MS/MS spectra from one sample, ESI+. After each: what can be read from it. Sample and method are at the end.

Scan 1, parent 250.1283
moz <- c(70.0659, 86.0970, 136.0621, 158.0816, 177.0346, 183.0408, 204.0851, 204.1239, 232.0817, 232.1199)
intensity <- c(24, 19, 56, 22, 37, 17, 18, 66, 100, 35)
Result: Best ion formula, uncertain: C10H20NO6+. Another ion of the same compound would help confirm this. Elutes at 215 s.

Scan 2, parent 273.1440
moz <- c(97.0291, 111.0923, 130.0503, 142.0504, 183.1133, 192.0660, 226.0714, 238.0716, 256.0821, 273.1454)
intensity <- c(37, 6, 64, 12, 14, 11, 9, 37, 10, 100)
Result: Best ion formula, uncertain: C12H21N2O5+. Another ion of the same compound would help confirm this. Estimated probability 0.88. Elutes at 215 s.
Fragment ions: 97.0291 C5H5O2+; 111.0923 C6H11N2+; 130.0503 C5H8NO3+; 142.0504 C6H8NO3+; 183.1133 C9H15N2O2+ (C3H6O3 lost); 192.0660 C10H10NO3+ (C2H11NO2 lost); 273.1454 C12H21N2O5+ (precursor)

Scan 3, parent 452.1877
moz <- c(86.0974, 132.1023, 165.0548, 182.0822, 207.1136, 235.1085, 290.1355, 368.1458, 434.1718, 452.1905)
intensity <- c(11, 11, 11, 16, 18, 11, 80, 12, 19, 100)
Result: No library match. Tentative formulas, best first: C17H30N3O11+ (score 0.34, explains 76%). Mass differences fit C6H10O5 to 290.1355. Low-mass fragments fit 132.1023 C6H14NO2+, 86.0974 C5H12N+. Elutes at 214 s.

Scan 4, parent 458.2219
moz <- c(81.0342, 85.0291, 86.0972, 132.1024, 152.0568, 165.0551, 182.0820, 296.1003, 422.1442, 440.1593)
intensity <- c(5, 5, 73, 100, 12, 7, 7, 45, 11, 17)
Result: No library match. No confident formula. Low-mass fragments fit 132.1024 C6H14NO2+, 86.0972 C5H12N+, 85.0291 C4H5O2+. Commonly read as 86.0972 (leucine or isoleucine immonium), though other structures fit. Elutes at 214 s.

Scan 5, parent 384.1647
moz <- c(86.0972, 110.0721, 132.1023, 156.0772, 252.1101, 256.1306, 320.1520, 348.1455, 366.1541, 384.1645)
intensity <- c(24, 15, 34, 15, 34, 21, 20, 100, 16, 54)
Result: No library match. No confident formula. Mass differences fit 2 H2O to 348.1455. Low-mass fragments fit 156.0772 C6H10N3O2+, 132.1023 C6H14NO2+, 110.0721 C5H8N3+, 86.0972 C5H12N+. Commonly read as 110.0721 (histidine immonium), 86.0972 (leucine or isoleucine immonium), though other structures fit. Elutes at 214 s.

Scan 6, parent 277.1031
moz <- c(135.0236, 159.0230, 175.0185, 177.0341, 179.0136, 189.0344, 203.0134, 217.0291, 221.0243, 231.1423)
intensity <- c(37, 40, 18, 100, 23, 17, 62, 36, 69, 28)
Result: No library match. No confident formula. Elutes at 215 s.

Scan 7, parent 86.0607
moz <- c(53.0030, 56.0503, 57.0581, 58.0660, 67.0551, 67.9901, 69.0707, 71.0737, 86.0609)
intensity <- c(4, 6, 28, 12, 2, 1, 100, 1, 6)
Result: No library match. No confident formula. Mass differences fit CO to 58.0660. Low-mass fragments fit 58.0660 C3H8N+, 56.0503 C3H6N+. Elutes at 214 s.

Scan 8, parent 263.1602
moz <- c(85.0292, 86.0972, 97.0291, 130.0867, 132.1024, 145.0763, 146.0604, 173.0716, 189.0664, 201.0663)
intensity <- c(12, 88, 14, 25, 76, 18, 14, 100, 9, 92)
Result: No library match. No confident formula. Low-mass fragments fit 132.1024 C6H14NO2+, 130.0867 C6H12NO2+, 86.0972 C5H12N+, 85.0292 C4H5O2+. Commonly read as 86.0972 (leucine or isoleucine immonium), though other structures fit. Elutes at 214 s.

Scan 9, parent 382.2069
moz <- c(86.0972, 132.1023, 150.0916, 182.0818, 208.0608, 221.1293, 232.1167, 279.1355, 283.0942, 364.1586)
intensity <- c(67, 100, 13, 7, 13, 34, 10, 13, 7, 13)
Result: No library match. No confident formula. Low-mass fragments fit 132.1023 C6H14NO2+, 86.0972 C5H12N+. Commonly read as 86.0972 (leucine or isoleucine immonium), though other structures fit. Elutes at 215 s.

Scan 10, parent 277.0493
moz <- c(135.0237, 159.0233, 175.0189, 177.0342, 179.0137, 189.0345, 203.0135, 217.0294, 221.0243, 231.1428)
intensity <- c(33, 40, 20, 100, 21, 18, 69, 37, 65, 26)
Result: Reads as metal adduct ion. Estimated probability 0.55. Elutes at 214 s.

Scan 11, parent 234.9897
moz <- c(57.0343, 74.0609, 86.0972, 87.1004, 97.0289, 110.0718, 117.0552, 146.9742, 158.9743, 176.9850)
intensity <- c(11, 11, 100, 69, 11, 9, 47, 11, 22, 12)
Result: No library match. No confident formula. Low-mass fragments fit 97.0289 C5H5O2+, 57.0343 C3H5O+. Elutes at 216 s.

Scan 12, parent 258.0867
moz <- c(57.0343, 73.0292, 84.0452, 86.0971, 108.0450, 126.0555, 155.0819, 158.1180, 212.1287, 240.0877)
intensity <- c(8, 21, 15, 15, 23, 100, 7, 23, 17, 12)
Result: Best ion formula, uncertain: C13H12N3O3+. This spectrum alone may not be enough to confirm it. Estimated probability 0.62. Elutes at 215 s.
Fragment ions: 57.0343 C3H5O+; 73.0292 C3H5O2+; 84.0452 C4H6NO+; 108.0450 C6H6NO+; 126.0555 C6H8NO2+

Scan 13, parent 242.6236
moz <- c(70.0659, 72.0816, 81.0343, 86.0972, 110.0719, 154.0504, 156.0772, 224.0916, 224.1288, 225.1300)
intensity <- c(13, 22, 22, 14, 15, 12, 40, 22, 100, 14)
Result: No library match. No confident formula. Elutes at 216 s.

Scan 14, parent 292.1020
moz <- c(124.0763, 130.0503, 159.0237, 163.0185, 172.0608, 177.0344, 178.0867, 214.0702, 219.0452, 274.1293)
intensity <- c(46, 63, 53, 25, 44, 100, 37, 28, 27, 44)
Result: Best ion formula, uncertain: C11H18NO8+. Estimated probability 0.51. Elutes at 216 s.
Fragment ions: 124.0763 C7H10NO+; 130.0503 C5H8NO3+; 172.0608 C7H10NO4+; 178.0867 C10H12NO2+

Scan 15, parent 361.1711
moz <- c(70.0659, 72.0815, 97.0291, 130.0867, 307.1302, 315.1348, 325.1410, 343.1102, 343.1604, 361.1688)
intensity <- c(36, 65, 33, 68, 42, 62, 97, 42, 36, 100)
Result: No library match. No confident formula. Low-mass fragments fit 130.0867 C6H12NO2+, 97.0291 C5H5O2+, 72.0815 C4H10N+, 70.0659 C4H8N+. Commonly read as 70.0659 (proline immonium), though other structures fit. Elutes at 216 s.

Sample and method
Source given for the study: cereal vinegar sediment (food)
Mass spectrometer: Q Exactive HF-X
Preparation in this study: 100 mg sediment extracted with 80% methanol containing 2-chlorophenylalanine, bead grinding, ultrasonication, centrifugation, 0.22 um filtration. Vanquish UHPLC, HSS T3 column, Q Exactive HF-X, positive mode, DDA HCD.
Material: cereal vinegar sediment
Extract: 80% methanol
Method: positive mode, HSS T3, Q Exactive HF-X
Project: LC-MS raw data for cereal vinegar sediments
